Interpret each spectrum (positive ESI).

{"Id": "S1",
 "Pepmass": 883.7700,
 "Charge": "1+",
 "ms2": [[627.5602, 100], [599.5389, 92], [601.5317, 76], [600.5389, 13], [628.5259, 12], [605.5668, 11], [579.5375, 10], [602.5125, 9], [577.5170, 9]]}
Ion formula C55H104NaO6+; adduct and structure open. This scan alone may not settle the call. It comes off at 1727 s.

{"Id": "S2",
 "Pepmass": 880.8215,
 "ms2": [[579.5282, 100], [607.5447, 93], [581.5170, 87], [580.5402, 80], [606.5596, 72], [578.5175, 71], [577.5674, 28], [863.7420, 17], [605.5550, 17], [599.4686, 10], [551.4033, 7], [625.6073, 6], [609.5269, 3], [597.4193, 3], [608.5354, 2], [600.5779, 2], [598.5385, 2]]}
Ion formula C55H108NO6+; adduct and structure open. The selected precursor is its M+2 isotope peak. It comes off at 1728 s.

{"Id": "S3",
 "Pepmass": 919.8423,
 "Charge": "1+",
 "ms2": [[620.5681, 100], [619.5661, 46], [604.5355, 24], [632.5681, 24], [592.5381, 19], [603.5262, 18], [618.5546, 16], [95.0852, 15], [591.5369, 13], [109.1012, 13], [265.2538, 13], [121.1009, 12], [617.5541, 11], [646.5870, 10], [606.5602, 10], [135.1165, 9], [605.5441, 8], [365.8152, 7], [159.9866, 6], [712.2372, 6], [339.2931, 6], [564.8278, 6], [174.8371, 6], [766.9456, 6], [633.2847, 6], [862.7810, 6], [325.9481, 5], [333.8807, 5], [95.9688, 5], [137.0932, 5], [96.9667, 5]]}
Ion formula C57H111N2O6+; adduct and structure open. Another ion of the same compound would help confirm this. It comes off at 1729 s.

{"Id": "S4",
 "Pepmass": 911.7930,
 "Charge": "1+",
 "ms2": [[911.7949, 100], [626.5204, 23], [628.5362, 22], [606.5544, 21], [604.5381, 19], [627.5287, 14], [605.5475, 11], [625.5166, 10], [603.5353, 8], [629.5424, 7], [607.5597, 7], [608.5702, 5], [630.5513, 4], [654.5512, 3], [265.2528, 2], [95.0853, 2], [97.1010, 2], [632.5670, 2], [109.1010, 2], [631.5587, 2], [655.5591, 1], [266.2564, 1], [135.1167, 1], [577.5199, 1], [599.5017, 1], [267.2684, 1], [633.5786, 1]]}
Ion formula C57H106NaO6+; adduct and structure open. The selected precursor is its M+2 isotope peak. It comes off at 1730 s.

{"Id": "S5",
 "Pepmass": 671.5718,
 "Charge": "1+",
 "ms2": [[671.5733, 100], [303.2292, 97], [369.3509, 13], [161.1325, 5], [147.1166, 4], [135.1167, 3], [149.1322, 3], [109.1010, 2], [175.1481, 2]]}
Fragments: 369.3509 C27H45+, 303.2292 C18H32NaO2+, 161.1325 C12H17+, 147.1166 C11H15+. A weak lead: CE 18:2, C45H76O2, [M+Na]+. Confidence 0.58. It comes off at 1731 s.

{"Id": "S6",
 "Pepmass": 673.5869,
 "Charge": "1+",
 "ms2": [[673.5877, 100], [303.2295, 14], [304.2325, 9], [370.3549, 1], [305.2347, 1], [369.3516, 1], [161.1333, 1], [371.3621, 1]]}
C45H78NaO2+; most likely C45H78O2 as [M+Na]+. No structure assigned. Class: Steroids and steroid derivatives. This scan alone may not settle the call. Confidence 0.76. It comes off at 1732 s.

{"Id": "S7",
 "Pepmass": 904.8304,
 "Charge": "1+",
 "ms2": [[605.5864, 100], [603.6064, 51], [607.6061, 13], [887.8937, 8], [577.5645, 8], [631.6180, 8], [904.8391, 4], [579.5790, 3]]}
Fragments: 605.5864 C40H77O3+, 603.6064 C41H79O2+. C57H110NO6+; most likely C57H106O6 as [M+NH4]+. No structure assigned. Confidence 0.72. It comes off at 1735 s.

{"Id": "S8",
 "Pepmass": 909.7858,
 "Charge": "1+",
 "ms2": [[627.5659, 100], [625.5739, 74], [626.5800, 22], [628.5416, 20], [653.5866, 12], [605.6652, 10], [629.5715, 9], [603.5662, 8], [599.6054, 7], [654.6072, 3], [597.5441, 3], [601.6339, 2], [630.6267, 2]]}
Ion formula C57H106NaO6+; adduct and structure open. This scan alone may not settle the call. It comes off at 1735 s.

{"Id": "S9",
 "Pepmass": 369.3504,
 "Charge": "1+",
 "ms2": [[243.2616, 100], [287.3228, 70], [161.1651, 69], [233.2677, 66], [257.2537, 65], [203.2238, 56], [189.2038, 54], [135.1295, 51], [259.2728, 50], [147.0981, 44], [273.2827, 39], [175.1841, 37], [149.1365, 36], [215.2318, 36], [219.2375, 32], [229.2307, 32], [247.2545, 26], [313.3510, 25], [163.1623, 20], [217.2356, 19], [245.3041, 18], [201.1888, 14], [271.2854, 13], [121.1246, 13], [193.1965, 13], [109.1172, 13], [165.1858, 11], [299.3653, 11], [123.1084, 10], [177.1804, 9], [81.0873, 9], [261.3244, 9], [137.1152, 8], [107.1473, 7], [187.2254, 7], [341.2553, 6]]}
Ion formula C27H45+; adduct and structure open. This scan alone may not settle the call. Much of the strong signal is not assigned to this ion. It comes off at 1738 s.

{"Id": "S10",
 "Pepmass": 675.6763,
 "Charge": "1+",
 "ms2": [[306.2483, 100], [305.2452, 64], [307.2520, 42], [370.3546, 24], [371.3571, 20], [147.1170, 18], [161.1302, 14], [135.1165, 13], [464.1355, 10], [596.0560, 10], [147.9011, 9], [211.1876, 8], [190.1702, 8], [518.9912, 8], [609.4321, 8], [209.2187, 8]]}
Low-mass fragments fit 147.1170 C11H15+, 135.1165 C10H15+. It comes off at 1745 s.

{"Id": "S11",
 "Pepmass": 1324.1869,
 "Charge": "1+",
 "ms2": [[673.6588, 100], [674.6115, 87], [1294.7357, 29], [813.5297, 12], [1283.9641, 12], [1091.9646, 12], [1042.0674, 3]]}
Tentative composition C90H156NaO4+. Another ion of the same compound would help confirm this. Much of the strong signal is not assigned to this ion. It comes off at 1746 s.

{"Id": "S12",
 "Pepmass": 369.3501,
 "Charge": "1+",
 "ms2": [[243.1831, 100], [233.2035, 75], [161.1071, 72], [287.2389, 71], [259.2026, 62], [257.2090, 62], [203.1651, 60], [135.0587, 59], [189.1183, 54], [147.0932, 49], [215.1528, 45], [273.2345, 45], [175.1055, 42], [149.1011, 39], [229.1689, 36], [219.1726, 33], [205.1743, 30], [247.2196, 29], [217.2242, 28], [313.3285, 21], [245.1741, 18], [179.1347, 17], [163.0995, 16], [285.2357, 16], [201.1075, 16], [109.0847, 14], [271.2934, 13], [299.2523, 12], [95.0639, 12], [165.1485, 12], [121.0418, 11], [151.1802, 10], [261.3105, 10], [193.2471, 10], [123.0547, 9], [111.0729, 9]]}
Ion formula C27H45+; adduct and structure open. This scan alone may not settle the call. Much of the strong signal is not assigned to this ion. It comes off at 1747 s.

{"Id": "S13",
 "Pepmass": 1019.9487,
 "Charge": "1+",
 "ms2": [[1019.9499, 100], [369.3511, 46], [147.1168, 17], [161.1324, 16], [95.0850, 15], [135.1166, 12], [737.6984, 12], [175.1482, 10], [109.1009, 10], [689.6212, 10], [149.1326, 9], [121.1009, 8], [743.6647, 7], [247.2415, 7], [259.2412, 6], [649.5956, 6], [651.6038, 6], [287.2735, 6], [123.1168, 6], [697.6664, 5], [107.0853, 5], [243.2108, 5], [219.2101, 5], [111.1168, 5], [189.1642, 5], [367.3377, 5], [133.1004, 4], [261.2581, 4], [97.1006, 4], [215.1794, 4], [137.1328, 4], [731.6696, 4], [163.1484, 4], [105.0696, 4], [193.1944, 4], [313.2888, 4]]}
C72H123O2+; most likely C72H122O2 as [M+H]+. No structure assigned. This scan alone may not settle the call. Confidence 0.70. It comes off at 1748 s.
Candidates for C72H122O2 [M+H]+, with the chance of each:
  CC(C)CCCC(C)C1CCC2C3CC=C4CC(CCCCCCCCC=CCCCCCCCC(=O)OC5CCC6(C)C(=CCC7C6CCC6(C)C(C(C)CCCC(C)C)CCC76)C5)CCC4(C)C3CCC12C (0.25)
  not listed (0.75)

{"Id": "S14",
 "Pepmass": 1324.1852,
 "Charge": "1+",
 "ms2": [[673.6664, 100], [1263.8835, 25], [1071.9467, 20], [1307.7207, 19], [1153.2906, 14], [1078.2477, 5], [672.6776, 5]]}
Ion formula C90H156NaO4+; adduct and structure open. Another ion of the same compound would help confirm this. Much of the strong signal is not assigned to this ion. It comes off at 1748 s.

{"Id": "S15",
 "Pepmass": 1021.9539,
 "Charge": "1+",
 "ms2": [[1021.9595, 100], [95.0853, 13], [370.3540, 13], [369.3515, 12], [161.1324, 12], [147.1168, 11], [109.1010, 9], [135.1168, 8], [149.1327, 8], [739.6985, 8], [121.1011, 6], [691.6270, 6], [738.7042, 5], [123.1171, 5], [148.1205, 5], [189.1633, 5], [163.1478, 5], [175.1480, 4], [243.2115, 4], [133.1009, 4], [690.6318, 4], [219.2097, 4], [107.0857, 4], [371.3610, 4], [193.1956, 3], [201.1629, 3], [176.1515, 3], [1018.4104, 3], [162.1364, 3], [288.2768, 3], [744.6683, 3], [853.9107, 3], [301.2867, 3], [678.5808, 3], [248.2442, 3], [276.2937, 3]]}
Tentative composition C72H123O2+. The selected precursor is its M+2 isotope peak. Confidence 0.55. It comes off at 1752 s.

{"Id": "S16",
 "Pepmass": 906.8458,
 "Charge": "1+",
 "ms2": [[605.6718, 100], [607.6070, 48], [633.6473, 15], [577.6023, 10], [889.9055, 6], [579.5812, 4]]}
Tentative composition C57H112NO6+. It comes off at 1754 s.

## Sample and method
Mass spectrometer: LTQ Velos ETD
Method: LC-MS/MS lipidomics positive mode
Run type: pooled QC
Dataset: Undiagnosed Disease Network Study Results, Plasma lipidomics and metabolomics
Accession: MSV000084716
